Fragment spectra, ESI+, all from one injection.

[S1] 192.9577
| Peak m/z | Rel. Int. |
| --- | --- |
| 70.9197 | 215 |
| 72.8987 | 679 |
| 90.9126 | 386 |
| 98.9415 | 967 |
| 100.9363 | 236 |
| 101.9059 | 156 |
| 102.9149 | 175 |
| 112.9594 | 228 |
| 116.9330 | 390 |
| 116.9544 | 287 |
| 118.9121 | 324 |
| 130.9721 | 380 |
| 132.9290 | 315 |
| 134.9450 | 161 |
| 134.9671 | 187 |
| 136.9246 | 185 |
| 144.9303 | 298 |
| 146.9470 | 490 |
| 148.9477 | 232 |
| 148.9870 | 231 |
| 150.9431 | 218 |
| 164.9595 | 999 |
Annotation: Likely inorganic or metal-containing ion. Confidence 0.80. Retention 9.5 min.

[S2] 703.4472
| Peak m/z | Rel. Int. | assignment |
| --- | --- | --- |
| 439.1964 | 178 |  |
| 495.2622 | 865 | C28H41NaO4P+ |
| 496.2650 | 104 |  |
| 551.3273 | 999 |  |
| 552.3297 | 113 |  |
| 607.3921 | 747 | C38H56O4P+ (loss of C4H9NaO) |
| 608.3943 | 47 |  |
| 663.4529 | 515 |  |
| 664.4523 | 81 |  |
| 701.4159 | 82 |  |
| 703.4471 | 72 | C42H65NaO5P+ (precursor) |
Annotation: Tentative composition C42H65NaO5P+. Confidence 0.87. Retention 8.5 min.

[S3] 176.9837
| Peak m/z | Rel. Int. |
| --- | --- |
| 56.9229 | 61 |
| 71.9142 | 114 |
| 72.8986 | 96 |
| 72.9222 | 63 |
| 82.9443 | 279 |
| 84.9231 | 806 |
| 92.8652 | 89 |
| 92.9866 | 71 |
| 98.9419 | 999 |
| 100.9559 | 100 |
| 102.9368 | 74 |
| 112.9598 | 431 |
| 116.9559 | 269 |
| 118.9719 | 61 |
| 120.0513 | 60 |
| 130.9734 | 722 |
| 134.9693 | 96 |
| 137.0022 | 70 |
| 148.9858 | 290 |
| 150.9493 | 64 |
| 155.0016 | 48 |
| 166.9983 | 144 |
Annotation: Likely inorganic or metal-containing ion. Confidence 0.80. Retention 9.6 min.

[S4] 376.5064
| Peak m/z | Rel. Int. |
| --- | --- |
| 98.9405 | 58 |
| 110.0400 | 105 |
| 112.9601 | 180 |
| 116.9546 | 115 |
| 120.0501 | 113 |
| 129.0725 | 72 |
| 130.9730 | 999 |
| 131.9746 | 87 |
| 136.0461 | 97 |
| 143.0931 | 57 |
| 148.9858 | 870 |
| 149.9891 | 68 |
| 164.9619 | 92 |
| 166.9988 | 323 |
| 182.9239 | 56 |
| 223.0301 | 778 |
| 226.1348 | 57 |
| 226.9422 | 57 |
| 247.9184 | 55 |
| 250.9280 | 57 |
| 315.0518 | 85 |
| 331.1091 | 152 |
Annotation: Likely inorganic or metal-containing ion. This scan alone may not settle the call. Confidence 0.78. Retention 9.6 min.

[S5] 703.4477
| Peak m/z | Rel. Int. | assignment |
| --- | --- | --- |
| 439.1984 | 197 |  |
| 495.2621 | 999 | C28H41NaO4P+ |
| 496.2641 | 79 |  |
| 551.3257 | 959 | C32H49NaO4P+ |
| 552.3305 | 99 |  |
| 607.3895 | 854 |  |
| 608.3932 | 66 |  |
| 663.4556 | 501 | C42H64O4P+ (loss of HNaO) |
| 664.4538 | 64 |  |
| 701.4119 | 111 |  |
Annotation: Tentative composition C42H65NaO5P+. Confidence 0.87. Retention 8.4 min.

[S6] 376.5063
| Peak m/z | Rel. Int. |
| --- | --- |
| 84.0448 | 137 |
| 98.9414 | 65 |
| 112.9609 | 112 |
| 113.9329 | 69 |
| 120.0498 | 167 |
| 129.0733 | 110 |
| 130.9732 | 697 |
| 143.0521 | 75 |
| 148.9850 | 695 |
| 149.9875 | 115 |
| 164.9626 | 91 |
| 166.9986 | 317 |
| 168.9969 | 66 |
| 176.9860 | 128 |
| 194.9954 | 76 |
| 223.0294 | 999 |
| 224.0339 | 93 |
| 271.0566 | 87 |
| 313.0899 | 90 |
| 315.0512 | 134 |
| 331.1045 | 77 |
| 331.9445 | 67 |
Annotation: Likely inorganic or metal-containing ion. This scan alone may not settle the call. Confidence 0.77. Retention 9.5 min.

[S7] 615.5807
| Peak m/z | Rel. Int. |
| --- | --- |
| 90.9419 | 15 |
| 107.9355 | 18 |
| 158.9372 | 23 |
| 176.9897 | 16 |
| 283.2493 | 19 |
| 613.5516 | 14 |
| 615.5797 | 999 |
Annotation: Likely inorganic or metal-containing ion. Confidence 0.80. Retention 8.9 min.

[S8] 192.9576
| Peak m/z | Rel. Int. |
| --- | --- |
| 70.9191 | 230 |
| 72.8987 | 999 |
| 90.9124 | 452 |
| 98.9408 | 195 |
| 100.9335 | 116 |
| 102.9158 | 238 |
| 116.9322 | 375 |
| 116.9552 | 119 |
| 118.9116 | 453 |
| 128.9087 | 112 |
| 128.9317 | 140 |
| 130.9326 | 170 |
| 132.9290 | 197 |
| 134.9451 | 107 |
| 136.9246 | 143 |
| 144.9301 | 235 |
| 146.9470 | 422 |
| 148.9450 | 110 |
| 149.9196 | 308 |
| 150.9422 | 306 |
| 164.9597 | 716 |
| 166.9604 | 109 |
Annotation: Likely inorganic or metal-containing ion. Confidence 0.80. Retention 9.4 min.

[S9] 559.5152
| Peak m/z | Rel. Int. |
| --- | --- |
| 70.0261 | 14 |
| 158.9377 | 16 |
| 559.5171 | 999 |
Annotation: Likely inorganic or metal-containing ion. This scan alone may not settle the call. Confidence 0.78. Retention 8.6 min.

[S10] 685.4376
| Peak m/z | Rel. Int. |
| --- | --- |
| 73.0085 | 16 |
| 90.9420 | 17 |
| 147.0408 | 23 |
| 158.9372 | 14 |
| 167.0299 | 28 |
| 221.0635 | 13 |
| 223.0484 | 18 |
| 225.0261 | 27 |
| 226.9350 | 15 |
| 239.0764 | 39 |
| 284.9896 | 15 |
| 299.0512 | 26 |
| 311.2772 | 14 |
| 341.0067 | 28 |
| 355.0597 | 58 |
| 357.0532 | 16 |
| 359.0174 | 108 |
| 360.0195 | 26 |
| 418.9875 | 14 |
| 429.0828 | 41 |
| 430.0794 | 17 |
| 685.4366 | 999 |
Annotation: Tentative composition C42H63NaO4P+. Another ion of the same compound would help confirm this. Retention 8.8 min.

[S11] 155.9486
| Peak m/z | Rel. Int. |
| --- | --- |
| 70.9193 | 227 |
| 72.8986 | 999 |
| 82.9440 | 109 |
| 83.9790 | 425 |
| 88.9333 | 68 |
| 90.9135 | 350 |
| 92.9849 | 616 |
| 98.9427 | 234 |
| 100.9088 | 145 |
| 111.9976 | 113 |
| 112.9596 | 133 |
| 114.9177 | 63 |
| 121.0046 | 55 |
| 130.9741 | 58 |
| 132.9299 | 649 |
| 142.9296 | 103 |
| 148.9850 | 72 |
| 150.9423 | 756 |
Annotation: Likely inorganic or metal-containing ion. Confidence 0.80. Retention 9.5 min.

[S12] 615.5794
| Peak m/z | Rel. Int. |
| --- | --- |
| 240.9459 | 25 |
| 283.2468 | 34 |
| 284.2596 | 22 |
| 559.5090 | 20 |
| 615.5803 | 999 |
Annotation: Tentative composition C38H76N2NaO2+. This scan alone may not settle the call. Retention 8.9 min.

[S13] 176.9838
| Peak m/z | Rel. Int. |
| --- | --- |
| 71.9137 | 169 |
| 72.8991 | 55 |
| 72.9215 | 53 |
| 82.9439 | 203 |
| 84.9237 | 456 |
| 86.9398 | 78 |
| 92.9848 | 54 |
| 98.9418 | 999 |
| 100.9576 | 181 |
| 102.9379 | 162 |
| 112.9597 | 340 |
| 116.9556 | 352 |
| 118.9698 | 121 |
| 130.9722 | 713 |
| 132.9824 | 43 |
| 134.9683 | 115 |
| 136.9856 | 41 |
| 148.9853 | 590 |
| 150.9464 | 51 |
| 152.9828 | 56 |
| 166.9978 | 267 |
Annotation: Likely inorganic or metal-containing ion. Confidence 0.80. Retention 9.6 min.

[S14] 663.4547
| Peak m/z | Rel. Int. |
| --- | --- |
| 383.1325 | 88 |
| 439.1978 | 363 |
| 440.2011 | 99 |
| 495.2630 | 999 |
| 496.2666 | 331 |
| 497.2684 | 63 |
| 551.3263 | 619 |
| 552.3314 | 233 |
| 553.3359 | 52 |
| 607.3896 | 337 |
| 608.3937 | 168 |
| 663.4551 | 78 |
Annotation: The ion is C42H64O4P+. This scan alone may not settle the call. Retention 8.3 min.

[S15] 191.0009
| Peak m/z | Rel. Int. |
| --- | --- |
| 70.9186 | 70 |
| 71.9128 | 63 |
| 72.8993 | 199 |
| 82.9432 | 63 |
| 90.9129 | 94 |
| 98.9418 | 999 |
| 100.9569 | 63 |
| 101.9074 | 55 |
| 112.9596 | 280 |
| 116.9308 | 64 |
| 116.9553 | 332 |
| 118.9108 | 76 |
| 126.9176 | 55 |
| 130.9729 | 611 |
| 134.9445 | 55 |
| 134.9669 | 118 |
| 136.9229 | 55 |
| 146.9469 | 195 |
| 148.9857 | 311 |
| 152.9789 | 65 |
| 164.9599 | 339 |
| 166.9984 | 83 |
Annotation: Likely inorganic or metal-containing ion. Confidence 0.80. Retention 9.6 min.

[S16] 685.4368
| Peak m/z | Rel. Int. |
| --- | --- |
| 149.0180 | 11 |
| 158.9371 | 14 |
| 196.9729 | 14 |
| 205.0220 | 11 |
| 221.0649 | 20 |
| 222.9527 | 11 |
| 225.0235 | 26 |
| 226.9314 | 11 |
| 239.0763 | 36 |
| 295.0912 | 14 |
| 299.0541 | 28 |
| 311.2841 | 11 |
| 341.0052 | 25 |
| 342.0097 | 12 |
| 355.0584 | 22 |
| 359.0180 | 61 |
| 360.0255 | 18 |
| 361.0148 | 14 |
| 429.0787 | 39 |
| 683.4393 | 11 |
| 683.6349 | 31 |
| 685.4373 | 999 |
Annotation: The ion is C42H63NaO4P+. Another ion of the same compound would help confirm this. Retention 8.9 min.

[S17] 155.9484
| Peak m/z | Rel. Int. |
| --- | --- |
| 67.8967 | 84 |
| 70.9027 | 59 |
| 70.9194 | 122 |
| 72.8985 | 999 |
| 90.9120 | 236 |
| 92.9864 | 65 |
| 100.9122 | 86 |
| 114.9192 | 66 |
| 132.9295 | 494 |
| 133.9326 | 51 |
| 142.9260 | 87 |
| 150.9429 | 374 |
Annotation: Likely inorganic or metal-containing ion. Confidence 0.80. Retention 9.5 min.

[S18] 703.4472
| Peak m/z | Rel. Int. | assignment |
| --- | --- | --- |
| 439.1976 | 137 |  |
| 495.2620 | 828 | C28H41NaO4P+ |
| 496.2685 | 94 |  |
| 551.3271 | 944 |  |
| 552.3281 | 74 |  |
| 607.3904 | 999 |  |
| 608.4012 | 104 |  |
| 663.4523 | 438 |  |
| 664.4606 | 41 |  |
| 701.4125 | 114 |  |
Annotation: Tentative composition C42H65NaO5P+. Confidence 0.87. Retention 8.5 min.

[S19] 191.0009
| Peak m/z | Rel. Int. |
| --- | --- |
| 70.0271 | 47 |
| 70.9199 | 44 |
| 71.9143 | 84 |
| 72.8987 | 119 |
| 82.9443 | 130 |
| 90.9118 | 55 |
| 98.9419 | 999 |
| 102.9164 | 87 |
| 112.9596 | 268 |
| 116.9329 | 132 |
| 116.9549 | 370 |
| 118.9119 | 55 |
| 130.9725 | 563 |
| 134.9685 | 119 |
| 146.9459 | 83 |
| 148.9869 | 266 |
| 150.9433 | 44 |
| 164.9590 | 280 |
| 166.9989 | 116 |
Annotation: Likely inorganic or metal-containing ion. Confidence 0.80. Retention 9.6 min.

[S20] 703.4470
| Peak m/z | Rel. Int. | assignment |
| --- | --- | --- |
| 439.2002 | 126 | C24H33NaO4P+ |
| 495.2610 | 898 |  |
| 496.2664 | 103 |  |
| 551.3262 | 999 | C32H49NaO4P+ |
| 552.3292 | 140 |  |
| 607.3921 | 848 | C38H56O4P+ (loss of C4H9NaO) |
| 608.4023 | 91 |  |
| 663.4527 | 668 |  |
| 664.4606 | 45 |  |
| 701.4080 | 131 |  |
Annotation: Tentative composition C42H65NaO5P+. Confidence 0.87. Retention 8.5 min.

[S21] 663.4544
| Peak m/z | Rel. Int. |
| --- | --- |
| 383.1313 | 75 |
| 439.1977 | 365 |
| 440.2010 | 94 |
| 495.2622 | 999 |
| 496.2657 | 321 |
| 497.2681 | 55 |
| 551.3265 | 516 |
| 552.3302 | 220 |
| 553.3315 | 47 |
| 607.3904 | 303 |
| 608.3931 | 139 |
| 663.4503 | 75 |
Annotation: The ion is C42H64O4P+. This scan alone may not settle the call. Retention 8.4 min.

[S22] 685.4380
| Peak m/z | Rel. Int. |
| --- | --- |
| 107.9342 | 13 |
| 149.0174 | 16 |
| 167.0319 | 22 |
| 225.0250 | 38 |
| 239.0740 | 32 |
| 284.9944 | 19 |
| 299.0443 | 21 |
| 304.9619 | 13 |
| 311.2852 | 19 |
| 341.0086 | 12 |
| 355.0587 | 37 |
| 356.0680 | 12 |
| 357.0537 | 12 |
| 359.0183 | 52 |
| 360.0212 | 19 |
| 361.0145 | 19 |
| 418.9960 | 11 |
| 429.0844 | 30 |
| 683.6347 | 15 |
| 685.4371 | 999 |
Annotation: The ion is C42H63NaO4P+. Another ion of the same compound would help confirm this. Retention 8.9 min.

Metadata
Sample origin: Staphylococcus sp.
Instrument: impact HD
Sample metadata: extract: SPE HLB, 100% MeOH elution; medium: TSB; material: culture extract of skin isolate; setting: human skin isolate
Data set: Human Skin Microbiome Isolates
